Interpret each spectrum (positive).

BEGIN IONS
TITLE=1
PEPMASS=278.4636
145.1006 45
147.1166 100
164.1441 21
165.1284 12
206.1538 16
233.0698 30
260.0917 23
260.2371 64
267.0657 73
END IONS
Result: Unknown.

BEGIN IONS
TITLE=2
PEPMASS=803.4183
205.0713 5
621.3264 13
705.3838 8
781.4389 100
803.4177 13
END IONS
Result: Composition C41H64NaO14+; not identified further. Some main peaks are unassigned, so the spectrum may be mixed.

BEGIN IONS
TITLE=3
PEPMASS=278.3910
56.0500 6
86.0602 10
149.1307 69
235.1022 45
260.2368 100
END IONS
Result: Small ions: 56.0500 C3H6N+.
